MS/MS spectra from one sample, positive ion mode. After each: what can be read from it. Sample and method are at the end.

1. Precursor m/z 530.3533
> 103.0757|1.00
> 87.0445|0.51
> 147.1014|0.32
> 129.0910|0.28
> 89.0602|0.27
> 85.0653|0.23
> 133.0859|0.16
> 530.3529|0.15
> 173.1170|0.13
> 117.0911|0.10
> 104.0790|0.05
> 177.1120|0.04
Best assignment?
[M+NH4]+ of C24H48O11; best candidate, uncertain: C=CCOCCOCCOCCOCCOCCOCCOCCOCCOCCOCCOC. Class: Organooxygen compounds. Retention time: 3.5 min.
Fragment ions: m/z 530.3529 C24H52NO11+ (precursor); m/z 177.1120 C8H17O4+; m/z 173.1170 C9H17O3+; m/z 147.1014 C7H15O3+; m/z 133.0859 C6H13O3+; m/z 129.0910 C7H13O2+; m/z 117.0911 C6H13O2+; m/z 103.0757 C5H11O2+; m/z 89.0602 C4H9O2+; m/z 87.0445 C4H7O2+; m/z 85.0653 C5H9O+
Chance of each structure for C24H48O11 [M+NH4]+: C=CCOCCOCCOCCOCCOCCOCCOCCOCCOCCOCCOC: 0.53; C=COCCCOCCOCCOCCOCCOCCOCCOCCOCCOCCOC: 0.03; other: 0.44

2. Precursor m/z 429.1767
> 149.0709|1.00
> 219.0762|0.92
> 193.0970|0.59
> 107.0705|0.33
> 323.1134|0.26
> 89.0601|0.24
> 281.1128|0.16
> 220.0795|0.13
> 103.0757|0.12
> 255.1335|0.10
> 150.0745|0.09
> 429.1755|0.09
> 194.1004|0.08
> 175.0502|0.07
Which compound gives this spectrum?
Ion formula probably C21H25N4O6+. Retention time: 3.6 min.
Fragment ions: m/z 429.1755 C21H25N4O6+ (precursor); m/z 323.1134 C17H15N4O3+ (loss of C4H10O3); m/z 281.1128 C13H17N2O5+ (loss of C8H8N2O); m/z 219.0762 C11H11N2O3+; m/z 193.0970 C10H13N2O2+; m/z 175.0502 C9H7N2O2+; m/z 149.0709 C8H9N2O+; m/z 107.0705 C4H11O3+; m/z 103.0757 C5H11O2+
Chance of each structure for C21H24N4O6 [M+H]+: Cc1ccc(NC(=O)Nc2ccc(C)c(NC(=O)OCCOCCO)c2)cc1N=C=O (in silico): 0.14; other: 0.86

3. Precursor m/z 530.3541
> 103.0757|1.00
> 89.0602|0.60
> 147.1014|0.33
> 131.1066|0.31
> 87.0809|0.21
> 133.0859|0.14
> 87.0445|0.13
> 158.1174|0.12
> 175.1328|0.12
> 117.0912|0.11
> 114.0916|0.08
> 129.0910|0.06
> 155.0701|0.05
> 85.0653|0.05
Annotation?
[M+NH4]+ of C24H48O11; best candidate, uncertain: C=CCOCCOCCOCCOCCOCCOCCOCCOCCOCCOCCOC. Retention time: 3.6 min.
Fragment ions: m/z 175.1328 C9H19O3+; m/z 158.1174 C8H16NO2+; m/z 147.1014 C7H15O3+; m/z 133.0859 C6H13O3+; m/z 131.1066 C7H15O2+; m/z 129.0910 C7H13O2+; m/z 117.0912 C6H13O2+; m/z 103.0757 C5H11O2+; m/z 89.0602 C4H9O2+; m/z 87.0809 C5H11O+; m/z 87.0445 C4H7O2+; m/z 85.0653 C5H9O+
Chance of each structure for C24H48O11 [M+NH4]+: C=CCOCCOCCOCCOCCOCCOCCOCCOCCOCCOCCOC: 0.51; C=COCCCOCCOCCOCCOCCOCCOCCOCCOCCOCCOC: 0.03; other: 0.46

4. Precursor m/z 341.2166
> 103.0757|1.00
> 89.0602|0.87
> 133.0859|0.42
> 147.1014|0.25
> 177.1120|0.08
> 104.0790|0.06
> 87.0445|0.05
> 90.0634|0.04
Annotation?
Tentatively COCCOCCOCCOCCOCCOCCOCCO or a related isomer (C15H32O8, [M+H]+). Class: Organooxygen compounds. Retention time: 3.6 min.
Fragment ions: m/z 177.1120 C8H17O4+ (loss of C7H16O4); m/z 147.1014 C7H15O3+ (loss of C8H18O5); m/z 133.0859 C6H13O3+; m/z 103.0757 C5H11O2+; m/z 89.0602 C4H9O2+; m/z 87.0445 C4H7O2+
Chance of each structure for C15H32O8 [M+H]+: COCCOCCOCCOCCOCCOCCOCCO: 0.50; other: 0.50

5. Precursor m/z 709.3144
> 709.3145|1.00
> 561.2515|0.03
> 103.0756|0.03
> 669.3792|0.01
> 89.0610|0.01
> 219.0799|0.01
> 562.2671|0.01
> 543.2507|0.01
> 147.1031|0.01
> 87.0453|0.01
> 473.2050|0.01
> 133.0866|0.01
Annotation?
Ion formula probably C32H50N2NaO14+. This ion alone may not settle the call. Retention time: 3.7 min.
Fragment ions: m/z 709.3145 C32H50N2NaO14+ (precursor); m/z 147.1031 C7H15O3+; m/z 133.0866 C6H13O3+; m/z 103.0756 C5H11O2+; m/z 89.0610 C4H9O2+; m/z 87.0453 C4H7O2+

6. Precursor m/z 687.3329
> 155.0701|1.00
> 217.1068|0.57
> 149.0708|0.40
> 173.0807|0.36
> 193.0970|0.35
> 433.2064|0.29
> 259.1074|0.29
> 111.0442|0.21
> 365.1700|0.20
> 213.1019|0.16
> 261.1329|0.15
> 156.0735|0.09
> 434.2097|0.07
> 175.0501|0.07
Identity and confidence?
Ion formula probably C32H51N2O14+. Retention time: 3.7 min.
Fragment ions: m/z 261.1329 C12H21O6+; m/z 259.1074 C14H15N2O3+; m/z 217.1068 C10H17O5+; m/z 213.1019 C13H13N2O+; m/z 193.0970 C10H13N2O2+; m/z 175.0501 C9H7N2O2+; m/z 173.0807 C8H13O4+; m/z 149.0708 C8H9N2O+; m/z 111.0442 C6H7O2+

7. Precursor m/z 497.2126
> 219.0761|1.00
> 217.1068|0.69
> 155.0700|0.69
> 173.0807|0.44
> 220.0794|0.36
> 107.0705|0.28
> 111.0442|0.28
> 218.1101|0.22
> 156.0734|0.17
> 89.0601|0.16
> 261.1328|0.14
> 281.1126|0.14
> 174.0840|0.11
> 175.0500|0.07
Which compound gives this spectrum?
Reads as magnesium adduct ion (MgC17H37N4O9S+). Retention time: 3.7 min.

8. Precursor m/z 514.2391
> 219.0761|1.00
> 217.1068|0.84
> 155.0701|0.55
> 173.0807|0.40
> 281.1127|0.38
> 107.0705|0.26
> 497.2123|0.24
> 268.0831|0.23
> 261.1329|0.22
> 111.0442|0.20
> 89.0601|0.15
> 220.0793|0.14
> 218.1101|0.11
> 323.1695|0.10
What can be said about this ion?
Ion formula probably C23H36N3O10+. Retention time: 3.7 min.
Fragment ions: m/z 497.2123 C23H33N2O10+ (loss of NH3); m/z 323.1695 C14H27O8+ (loss of C9H9N3O2); m/z 281.1127 C13H17N2O5+; m/z 268.0831 C12H14NO6+; m/z 261.1329 C12H21O6+; m/z 219.0761 C11H11N2O3+; m/z 217.1068 C10H17O5+; m/z 173.0807 C8H13O4+; m/z 111.0442 C6H7O2+; m/z 107.0705 C4H11O3+; m/z 89.0601 C4H9O2+

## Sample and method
Source: Homo sapiens
Acquired on: Q Exactive
Study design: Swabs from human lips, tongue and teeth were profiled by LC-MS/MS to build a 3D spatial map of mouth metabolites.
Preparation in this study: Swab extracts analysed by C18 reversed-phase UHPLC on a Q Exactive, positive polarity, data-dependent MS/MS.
Material: mouth swab
Method: C18 RP-UHPLC, Q Exactive, positive mode
Study: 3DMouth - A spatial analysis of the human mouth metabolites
